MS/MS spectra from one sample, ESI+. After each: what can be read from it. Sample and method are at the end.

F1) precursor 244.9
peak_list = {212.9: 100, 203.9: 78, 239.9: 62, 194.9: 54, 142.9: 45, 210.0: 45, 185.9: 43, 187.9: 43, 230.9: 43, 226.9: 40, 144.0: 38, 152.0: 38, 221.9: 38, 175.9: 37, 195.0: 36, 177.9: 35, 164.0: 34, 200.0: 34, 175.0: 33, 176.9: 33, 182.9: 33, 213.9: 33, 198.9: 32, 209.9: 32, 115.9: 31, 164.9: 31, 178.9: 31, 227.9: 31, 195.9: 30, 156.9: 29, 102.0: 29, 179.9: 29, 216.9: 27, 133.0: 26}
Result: Likely inorganic or metal-containing ion. Retention time: 2.5 min.

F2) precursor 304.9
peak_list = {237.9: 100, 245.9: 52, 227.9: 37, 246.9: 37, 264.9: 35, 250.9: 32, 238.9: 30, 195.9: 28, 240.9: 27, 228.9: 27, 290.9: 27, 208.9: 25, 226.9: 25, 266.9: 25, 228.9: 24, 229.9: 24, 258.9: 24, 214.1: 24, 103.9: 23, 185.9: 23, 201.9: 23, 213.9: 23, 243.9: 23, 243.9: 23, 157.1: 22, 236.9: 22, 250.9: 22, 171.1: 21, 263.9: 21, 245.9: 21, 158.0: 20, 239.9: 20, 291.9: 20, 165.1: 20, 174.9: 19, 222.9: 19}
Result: Likely inorganic or metal-containing ion. Retention time: 2.5 min.

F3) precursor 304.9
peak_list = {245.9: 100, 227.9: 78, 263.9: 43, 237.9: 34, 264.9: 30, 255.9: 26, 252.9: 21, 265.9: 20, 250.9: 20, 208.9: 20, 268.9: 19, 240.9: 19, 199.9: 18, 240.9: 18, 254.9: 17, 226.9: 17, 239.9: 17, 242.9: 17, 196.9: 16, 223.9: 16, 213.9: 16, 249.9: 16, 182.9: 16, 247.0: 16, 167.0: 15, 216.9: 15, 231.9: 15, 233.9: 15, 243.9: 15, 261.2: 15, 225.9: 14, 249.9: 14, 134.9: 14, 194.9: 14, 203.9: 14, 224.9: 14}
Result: Likely inorganic or metal-containing ion. Retention time: 2.6 min.

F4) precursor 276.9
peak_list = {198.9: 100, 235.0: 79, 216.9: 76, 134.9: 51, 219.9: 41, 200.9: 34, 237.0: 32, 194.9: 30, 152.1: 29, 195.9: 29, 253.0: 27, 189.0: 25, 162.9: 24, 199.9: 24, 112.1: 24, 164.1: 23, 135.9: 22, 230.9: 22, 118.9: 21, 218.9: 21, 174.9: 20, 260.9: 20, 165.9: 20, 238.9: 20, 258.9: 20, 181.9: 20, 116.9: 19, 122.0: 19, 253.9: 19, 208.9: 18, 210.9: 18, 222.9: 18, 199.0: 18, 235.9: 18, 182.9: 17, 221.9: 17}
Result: Likely inorganic or metal-containing ion. Retention time: 2.7 min.

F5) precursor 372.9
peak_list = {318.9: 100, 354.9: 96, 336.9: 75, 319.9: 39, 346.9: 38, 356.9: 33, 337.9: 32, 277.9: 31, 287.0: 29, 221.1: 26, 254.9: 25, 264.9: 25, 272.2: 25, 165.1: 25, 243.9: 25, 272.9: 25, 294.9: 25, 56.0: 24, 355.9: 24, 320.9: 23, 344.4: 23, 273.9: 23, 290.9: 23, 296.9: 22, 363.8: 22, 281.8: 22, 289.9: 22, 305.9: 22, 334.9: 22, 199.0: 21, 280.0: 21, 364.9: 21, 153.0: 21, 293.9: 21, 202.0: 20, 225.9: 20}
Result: Likely inorganic or metal-containing ion. Retention time: 2.7 min.

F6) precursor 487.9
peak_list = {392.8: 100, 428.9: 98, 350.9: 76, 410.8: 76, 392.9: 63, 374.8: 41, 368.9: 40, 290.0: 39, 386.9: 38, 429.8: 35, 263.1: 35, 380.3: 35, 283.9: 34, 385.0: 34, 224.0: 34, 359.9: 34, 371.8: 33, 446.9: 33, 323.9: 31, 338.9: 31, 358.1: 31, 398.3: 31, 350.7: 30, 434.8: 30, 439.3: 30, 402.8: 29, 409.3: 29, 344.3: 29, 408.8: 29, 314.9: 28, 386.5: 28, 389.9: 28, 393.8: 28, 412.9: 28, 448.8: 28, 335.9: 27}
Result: Likely inorganic or metal-containing ion. Retention time: 2.8 min.

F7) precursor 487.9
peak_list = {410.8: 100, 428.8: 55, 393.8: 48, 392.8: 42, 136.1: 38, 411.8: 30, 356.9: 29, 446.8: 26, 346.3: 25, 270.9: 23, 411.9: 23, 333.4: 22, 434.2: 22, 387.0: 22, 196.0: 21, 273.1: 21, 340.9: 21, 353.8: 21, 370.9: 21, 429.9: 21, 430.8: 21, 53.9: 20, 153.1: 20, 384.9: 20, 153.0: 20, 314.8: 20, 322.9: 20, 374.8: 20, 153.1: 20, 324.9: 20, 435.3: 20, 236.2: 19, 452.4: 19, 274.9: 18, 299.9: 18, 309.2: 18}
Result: Likely inorganic or metal-containing ion. Retention time: 2.8 min.

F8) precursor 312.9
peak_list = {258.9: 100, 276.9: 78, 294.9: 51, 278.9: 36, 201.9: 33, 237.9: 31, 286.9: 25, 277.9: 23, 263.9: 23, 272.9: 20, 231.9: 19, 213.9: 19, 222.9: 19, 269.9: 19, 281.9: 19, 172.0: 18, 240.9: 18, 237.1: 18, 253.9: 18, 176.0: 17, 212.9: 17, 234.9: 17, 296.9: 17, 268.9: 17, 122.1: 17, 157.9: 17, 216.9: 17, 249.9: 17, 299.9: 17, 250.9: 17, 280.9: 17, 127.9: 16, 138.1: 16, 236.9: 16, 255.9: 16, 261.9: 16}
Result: Likely inorganic or metal-containing ion. Retention time: 2.9 min.

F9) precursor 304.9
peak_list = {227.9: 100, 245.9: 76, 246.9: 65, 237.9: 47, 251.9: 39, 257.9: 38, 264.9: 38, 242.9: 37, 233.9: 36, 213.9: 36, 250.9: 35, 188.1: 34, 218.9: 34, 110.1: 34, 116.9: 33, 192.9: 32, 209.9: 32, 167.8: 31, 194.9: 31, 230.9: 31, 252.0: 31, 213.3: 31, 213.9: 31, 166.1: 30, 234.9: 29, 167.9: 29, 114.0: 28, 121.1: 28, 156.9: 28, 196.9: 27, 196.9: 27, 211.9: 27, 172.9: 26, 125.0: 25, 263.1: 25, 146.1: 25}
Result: Likely inorganic or metal-containing ion. Retention time: 2.9 min.

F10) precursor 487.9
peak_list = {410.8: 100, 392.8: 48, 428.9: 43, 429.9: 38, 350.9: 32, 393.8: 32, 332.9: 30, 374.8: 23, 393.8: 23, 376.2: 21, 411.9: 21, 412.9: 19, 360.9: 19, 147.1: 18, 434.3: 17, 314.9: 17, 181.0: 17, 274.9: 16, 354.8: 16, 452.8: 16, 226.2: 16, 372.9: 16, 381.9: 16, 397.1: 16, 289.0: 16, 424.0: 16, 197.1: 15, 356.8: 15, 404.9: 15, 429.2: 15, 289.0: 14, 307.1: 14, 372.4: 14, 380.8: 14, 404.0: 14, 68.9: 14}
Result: Likely inorganic or metal-containing ion. Retention time: 3.6 min.

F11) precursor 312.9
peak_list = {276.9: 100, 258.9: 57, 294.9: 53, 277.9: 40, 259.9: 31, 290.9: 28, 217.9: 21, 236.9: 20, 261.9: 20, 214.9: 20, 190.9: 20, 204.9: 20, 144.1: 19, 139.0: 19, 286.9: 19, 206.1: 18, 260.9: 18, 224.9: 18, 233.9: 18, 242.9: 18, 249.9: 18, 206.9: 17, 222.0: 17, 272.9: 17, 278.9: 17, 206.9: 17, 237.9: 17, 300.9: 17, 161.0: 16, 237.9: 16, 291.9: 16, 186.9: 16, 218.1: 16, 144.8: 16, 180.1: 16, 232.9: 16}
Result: Likely inorganic or metal-containing ion. Retention time: 3.7 min.

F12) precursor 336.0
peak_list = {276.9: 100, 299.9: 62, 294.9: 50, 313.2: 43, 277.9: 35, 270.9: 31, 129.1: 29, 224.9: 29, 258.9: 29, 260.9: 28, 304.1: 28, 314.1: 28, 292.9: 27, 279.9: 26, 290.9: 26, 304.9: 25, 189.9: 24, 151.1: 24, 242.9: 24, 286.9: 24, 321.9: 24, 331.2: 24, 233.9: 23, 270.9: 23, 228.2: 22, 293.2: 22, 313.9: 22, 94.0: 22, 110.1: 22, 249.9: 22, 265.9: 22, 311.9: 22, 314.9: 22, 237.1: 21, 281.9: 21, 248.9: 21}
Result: Likely inorganic or metal-containing ion. Retention time: 3.9 min.

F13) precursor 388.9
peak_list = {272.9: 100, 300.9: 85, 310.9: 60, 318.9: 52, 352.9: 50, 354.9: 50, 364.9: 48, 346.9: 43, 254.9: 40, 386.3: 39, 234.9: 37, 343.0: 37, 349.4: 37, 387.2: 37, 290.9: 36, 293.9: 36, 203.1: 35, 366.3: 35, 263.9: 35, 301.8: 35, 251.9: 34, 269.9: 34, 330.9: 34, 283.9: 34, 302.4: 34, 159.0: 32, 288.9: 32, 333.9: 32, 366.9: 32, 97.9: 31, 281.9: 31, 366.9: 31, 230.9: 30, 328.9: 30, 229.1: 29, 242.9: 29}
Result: Likely inorganic or metal-containing ion. Retention time: 4.1 min.

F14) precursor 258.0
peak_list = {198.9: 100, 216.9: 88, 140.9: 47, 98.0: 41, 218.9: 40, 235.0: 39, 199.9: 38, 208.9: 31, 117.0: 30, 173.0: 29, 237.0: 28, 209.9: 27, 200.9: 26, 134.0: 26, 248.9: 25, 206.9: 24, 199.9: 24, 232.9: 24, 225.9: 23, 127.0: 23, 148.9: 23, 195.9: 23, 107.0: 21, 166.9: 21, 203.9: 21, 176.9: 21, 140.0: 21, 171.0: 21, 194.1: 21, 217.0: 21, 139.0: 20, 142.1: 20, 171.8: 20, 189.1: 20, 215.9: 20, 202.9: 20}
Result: Likely inorganic or metal-containing ion. Retention time: 4.2 min.

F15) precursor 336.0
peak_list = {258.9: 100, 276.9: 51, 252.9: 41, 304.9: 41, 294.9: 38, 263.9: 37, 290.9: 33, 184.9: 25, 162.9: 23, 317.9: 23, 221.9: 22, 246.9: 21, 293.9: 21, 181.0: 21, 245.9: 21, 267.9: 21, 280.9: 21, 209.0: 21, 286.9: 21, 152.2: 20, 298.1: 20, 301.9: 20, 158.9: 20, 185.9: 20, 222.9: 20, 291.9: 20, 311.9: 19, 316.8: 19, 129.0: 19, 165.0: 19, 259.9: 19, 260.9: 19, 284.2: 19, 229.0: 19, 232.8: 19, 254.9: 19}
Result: Likely inorganic or metal-containing ion. Retention time: 4.2 min.

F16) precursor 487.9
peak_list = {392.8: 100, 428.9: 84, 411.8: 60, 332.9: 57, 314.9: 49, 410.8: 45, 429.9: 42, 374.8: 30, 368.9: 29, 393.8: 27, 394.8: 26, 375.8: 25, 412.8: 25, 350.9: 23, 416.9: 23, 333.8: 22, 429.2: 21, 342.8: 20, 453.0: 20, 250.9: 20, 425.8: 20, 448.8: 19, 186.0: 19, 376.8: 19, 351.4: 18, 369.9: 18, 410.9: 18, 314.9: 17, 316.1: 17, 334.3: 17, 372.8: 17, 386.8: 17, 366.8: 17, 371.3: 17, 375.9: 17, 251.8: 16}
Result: Likely inorganic or metal-containing ion. Retention time: 13.5 min.

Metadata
The study covers: Acropora yongei, Pocillopora damicornis, Bryopsis, Halimeda
Acquired on: maXis
Run details: method: maXis instrument
Title: coral-algae laboratory interaction experiments
Tags: coral, algae
